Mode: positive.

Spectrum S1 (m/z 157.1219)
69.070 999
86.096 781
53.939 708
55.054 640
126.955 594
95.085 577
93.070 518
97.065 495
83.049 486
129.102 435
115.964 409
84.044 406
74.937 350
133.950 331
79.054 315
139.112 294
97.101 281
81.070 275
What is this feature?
Neutral losses: H2O to 139.112, C2H4O2 to 97.101. Small ions: 139.112 C9H15O+, 129.102 C6H13N2O+, 97.101 C7H13+, 97.065 C6H9O+, 95.085 C7H11+, 86.096 C5H12N+, 84.044 C4H6NO+, 83.049 C5H7O+, 81.070 C6H9+, 69.070 C5H9+, 55.054 C4H7+. Possible markers: 86.096 (leucine or isoleucine immonium), 84.044 (glutamate or glutamine fragment). Retention 0.2 min.

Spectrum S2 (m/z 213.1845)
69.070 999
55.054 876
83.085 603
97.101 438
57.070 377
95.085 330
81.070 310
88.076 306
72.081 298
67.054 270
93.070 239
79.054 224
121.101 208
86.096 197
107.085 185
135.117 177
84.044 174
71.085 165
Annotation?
Small ions: 97.101 C7H13+, 95.085 C7H11+, 83.085 C6H11+, 81.070 C6H9+, 71.085 C5H11+, 69.070 C5H9+, 67.054 C5H7+, 57.070 C4H9+, 55.054 C4H7+. Retention 0.1 min.

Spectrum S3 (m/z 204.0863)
84.044 999 C4H6NO+
138.055 939 C7H8NO2+ (loss of CH6O3)
126.055 886 C6H8NO2+ (loss of C2H6O3)
144.065 452 C6H10NO3+ (loss of C2H4O2)
97.028 354 C5H5O2+
204.088 293 precursor
96.044 261 C5H6NO+
60.045 229 C2H6NO+
105.070 195
91.054 186 C7H7+
98.060 169 C5H8NO+
113.963 142
81.033 138 C5H5O+
85.028 138 C4H5O2+
168.064 137 C8H10NO3+ (loss of 2 H2O)
186.076 131 C8H12NO4+ (loss of H2O)
176.071 115
158.060 110
Identity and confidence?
Likely N-acetylglucosamine, CC(=O)NC1C(O)OC(CO)C(O)C1O or a close isomer (C8H15NO6, [M+H-H2O]+). Class: Organooxygen compounds. Retention 0.2 min.
Structure candidates for C8H15NO6 [M+H-H2O]+, most likely first: N-acetylglucosamine, CC(=O)NC1C(O)OC(CO)C(O)C1O 0.44; N-Acetyl-D-Mannosamine, CC(=O)NC(C=O)C(O)C(O)C(O)CO 0.05; something else 0.51

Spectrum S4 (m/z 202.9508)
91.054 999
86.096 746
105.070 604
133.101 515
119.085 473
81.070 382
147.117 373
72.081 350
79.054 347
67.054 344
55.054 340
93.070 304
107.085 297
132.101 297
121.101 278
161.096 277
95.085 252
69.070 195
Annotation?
Likely inorganic or metal-containing ion. This scan alone may not settle the call. Retention 0.2 min.

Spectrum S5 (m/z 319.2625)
319.263 999 precursor
81.070 525 C6H9+
93.070 498 C7H9+
95.085 490 C7H11+
67.054 486 C5H7+
121.101 339 C9H13+
107.085 307 C8H11+
105.070 303 C8H9+
79.054 286 C6H7+
91.054 260 C7H7+
119.085 241 C9H11+
133.101 225 C10H13+
69.070 213 C5H9+
147.117 207 C11H15+
109.101 204 C8H13+
287.238 188
135.117 163 C10H15+
55.054 155 C4H7+
What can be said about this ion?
Tentatively the lipid FA 20:3;O methyl ester (C21H36O3, [M+H-H2O]+). Retention 0.2 min.

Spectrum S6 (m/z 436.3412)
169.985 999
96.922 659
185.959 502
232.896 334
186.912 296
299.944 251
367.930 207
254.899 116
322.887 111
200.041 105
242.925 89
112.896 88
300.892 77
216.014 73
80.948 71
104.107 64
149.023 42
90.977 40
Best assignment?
Tentative composition C26H46NO4+. This scan alone may not settle the call. Some main peaks are unassigned, so the spectrum may be mixed. Retention 0.2 min.

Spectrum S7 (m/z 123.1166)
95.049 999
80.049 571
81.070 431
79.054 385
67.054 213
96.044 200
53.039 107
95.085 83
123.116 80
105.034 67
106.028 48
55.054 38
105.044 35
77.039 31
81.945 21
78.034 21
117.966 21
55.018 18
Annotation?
Ion formula C9H15+; adduct and structure open. Retention 0.2 min.

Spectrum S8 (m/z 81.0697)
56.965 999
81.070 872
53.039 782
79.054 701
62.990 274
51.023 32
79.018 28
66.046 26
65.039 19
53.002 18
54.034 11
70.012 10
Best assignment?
Ion formula C6H9+; adduct and structure open. Retention 0.2 min.

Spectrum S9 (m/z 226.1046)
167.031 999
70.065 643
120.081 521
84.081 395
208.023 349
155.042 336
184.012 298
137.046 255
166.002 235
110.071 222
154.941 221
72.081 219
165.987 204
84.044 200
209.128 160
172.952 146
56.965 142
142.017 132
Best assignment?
Ion formula C9H17NNaO4+; adduct and structure open. This scan alone may not settle the call. Retention 0.3 min.

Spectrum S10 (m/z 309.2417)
81.070 999 C6H9+
95.085 899 C7H11+
277.216 858 C18H29O2+ (loss of CH4O)
67.054 766 C5H7+
69.070 699 C5H9+
93.070 696 C7H9+
79.054 568 C6H7+
109.101 552 C8H13+
57.070 516 C4H9+
71.086 504 C5H11+
55.055 487 C4H7+
83.085 459 C6H11+
107.085 441 C8H11+
291.195 425
91.054 399 C7H7+
95.049 380 C6H7O+
105.070 353 C8H9+
97.101 323 C7H13+
Which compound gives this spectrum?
Tentatively the lipid FA 18:3;O methyl ester (C19H32O3, [M+H]+). Retention 0.2 min.

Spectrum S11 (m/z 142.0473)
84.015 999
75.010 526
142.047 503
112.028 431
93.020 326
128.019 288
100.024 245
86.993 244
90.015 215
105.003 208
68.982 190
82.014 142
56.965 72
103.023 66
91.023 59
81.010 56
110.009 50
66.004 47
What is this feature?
Tentative composition C4H9NNaO3+. This scan alone may not settle the call. Some main peaks are unassigned, so the spectrum may be mixed. Retention 0.3 min.

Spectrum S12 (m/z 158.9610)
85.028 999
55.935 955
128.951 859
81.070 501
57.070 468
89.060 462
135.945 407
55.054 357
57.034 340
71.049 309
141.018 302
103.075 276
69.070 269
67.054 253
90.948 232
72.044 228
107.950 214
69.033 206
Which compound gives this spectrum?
Probably not a sample metabolite as such: iron adduct ion, FeC3H5NO3+. This scan alone may not settle the call. Retention 0.2 min.

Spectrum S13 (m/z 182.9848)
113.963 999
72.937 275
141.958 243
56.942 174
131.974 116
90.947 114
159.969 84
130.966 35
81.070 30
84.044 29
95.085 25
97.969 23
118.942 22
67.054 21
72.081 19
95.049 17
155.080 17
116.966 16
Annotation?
Likely inorganic or metal-containing ion. Retention 0.2 min.

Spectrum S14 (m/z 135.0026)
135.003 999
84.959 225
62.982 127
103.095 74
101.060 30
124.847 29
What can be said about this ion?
Likely inorganic or metal-containing ion. Retention 0.3 min.

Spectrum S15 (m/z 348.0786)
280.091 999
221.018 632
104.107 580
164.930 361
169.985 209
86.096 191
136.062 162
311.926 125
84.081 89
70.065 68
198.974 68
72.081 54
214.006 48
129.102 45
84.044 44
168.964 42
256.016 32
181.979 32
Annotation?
Small ions: 136.062 C5H6N5+, 104.107 C5H14NO+, 86.096 C5H12N+, 84.081 C5H10N+, 72.081 C4H10N+, 70.065 C4H8N+. Possible markers: 136.062 (protonated adenine), 104.107 (choline), 86.096 (leucine or isoleucine immonium). Retention 0.3 min.

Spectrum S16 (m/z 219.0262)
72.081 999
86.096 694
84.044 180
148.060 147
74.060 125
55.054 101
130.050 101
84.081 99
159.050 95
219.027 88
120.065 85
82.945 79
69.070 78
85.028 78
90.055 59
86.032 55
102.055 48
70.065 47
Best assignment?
Small ions: 130.050 C5H8NO3+, 90.055 C3H8NO2+, 85.028 C4H5O2+, 84.044 C4H6NO+, 74.060 C3H8NO+. Possible markers: 84.044 (glutamate or glutamine fragment). Retention 0.3 min.

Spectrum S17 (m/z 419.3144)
149.023 999 C8H5O3+
71.085 775 C5H11+
57.070 512 C4H9+
85.101 365 C6H13+
95.085 188 C7H11+
81.070 150 C6H9+
383.329 147
109.101 115 C8H13+
401.339 104
365.318 99
107.085 87 C8H11+
69.070 85 C5H9+
55.054 53 C4H7+
83.085 50 C6H11+
67.054 48 C5H7+
93.070 48 C7H9+
121.101 44 C9H13+
159.117 44 C12H15+
Identity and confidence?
Tentatively Diisononyl phthalate, CC(C)CCCCCCOC(=O)c1ccccc1C(=O)OCCCCCCC(C)C or a related isomer (C26H42O4, [M+H]+). Class: Benzene and substituted derivatives. Retention 0.2 min.
Structure candidates for C26H42O4 [M+H]+, most likely first: Diisononyl phthalate, CC(C)CCCCCCOC(=O)c1ccccc1C(=O)OCCCCCCC(C)C 0.61; Bis(3,5,5-trimethylhexyl) phthalate, CC(CCOC(=O)c1ccccc1C(=O)OCCC(C)CC(C)(C)C)CC(C)(C)C 0.04; something else 0.35

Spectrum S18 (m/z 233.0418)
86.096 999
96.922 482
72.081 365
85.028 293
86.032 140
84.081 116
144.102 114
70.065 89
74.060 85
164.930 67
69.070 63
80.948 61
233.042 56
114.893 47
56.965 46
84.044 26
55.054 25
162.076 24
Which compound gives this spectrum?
Small ions: 85.028 C4H5O2+, 84.081 C5H10N+, 74.060 C3H8NO+, 72.081 C4H10N+, 70.065 C4H8N+. Retention 0.3 min.

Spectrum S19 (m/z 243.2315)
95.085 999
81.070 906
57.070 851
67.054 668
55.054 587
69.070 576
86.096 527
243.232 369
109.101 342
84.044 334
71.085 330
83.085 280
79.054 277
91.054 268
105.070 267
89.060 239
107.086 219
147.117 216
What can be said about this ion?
Small ions: 89.060 C4H9O2+, 83.085 C6H11+, 71.085 C5H11+, 69.070 C5H9+, 57.070 C4H9+, 55.054 C4H7+. Possible markers: 89.060 (polyethylene glycol unit). Retention 0.1 min.

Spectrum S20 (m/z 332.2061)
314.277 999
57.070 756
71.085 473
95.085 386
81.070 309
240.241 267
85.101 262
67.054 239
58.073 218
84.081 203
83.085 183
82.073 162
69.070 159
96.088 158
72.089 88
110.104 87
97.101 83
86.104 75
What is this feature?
Small ions: 97.101 C7H13+, 95.085 C7H11+, 85.101 C6H13+, 84.081 C5H10N+, 83.085 C6H11+, 81.070 C6H9+, 71.085 C5H11+, 69.070 C5H9+, 67.054 C5H7+, 57.070 C4H9+. Possible markers: 84.081 (lysine or pipecolate immonium). Retention 0.2 min.

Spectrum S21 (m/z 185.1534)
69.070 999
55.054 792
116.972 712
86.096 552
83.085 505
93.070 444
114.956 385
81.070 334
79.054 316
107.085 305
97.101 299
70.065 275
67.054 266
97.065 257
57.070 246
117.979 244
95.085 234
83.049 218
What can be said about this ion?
Small ions: 97.101 C7H13+, 97.065 C6H9O+, 95.085 C7H11+, 83.085 C6H11+, 83.049 C5H7O+, 81.070 C6H9+, 69.070 C5H9+, 67.054 C5H7+, 57.070 C4H9+, 55.054 C4H7+. Retention 0.2 min.

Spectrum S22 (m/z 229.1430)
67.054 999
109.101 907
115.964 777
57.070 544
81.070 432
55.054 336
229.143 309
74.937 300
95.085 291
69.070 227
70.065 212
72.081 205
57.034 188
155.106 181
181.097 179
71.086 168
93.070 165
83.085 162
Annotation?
Neutral losses: C6H10O4 to 83.085. Small ions: 155.106 C9H15O2+, 109.101 C8H13+, 95.085 C7H11+, 93.070 C7H9+, 83.085 C6H11+, 81.070 C6H9+, 72.081 C4H10N+, 71.086 C5H11+, 70.065 C4H8N+, 69.070 C5H9+, 67.054 C5H7+, 57.070 C4H9+, 57.034 C3H5O+, 55.054 C4H7+. Possible markers: 70.065 (proline immonium). Retention 0.2 min.

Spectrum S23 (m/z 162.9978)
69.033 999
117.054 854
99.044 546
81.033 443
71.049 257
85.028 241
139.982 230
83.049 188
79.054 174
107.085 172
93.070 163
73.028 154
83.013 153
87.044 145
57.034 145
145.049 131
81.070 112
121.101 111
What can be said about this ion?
Likely inorganic or metal-containing ion. This scan alone may not settle the call. Retention 0.2 min.

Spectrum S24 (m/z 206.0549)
146.981 999 C2H5NaO4P+ (loss of C3H9N)
206.055 465 precursor
86.096 345 C5H12N+
85.028 184
87.032 117
86.032 89
56.965 88
72.081 84 C4H10N+
149.012 77
84.959 71
73.084 58
60.081 49 C3H10N+
131.001 41
71.073 36
164.023 35
146.012 27
134.035 26
70.065 26
Identity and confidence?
[M+Na]+ of C5H14NO4P; best candidate, uncertain: Phosphocholine, C[N+](C)(C)CCOP(=O)([O-])O. This scan alone may not settle the call. Retention 0.3 min.
Structure candidates for C5H14NO4P [M+Na]+, most likely first: Phosphocholine, C[N+](C)(C)CCOP(=O)([O-])O 0.67; something else 0.33

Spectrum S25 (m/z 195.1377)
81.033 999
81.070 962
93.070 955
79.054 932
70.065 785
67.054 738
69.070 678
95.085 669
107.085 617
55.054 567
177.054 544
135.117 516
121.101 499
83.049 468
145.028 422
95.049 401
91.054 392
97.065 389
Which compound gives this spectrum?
Neutral losses: C2H4O2 to 135.117. Small ions: 135.117 C10H15+, 121.101 C9H13+, 107.085 C8H11+, 97.065 C6H9O+, 95.085 C7H11+, 95.049 C6H7O+, 93.070 C7H9+, 91.054 C7H7+, 83.049 C5H7O+, 81.070 C6H9+, 81.033 C5H5O+, 79.054 C6H7+, 69.070 C5H9+, 67.054 C5H7+, 55.054 C4H7+. Possible markers: 91.054 (benzyl or tropylium). Retention 0.2 min.

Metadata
Source: Mus musculus
Acquired on: Q Exactive
Study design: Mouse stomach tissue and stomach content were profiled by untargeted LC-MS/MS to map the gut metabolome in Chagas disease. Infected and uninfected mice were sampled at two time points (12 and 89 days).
Material: stomach tissue
Health: uninfected
Time: 89 days
Stomach position: right
Method: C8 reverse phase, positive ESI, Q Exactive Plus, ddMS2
Dataset: Mice GIMap Stomach Positive
MassIVE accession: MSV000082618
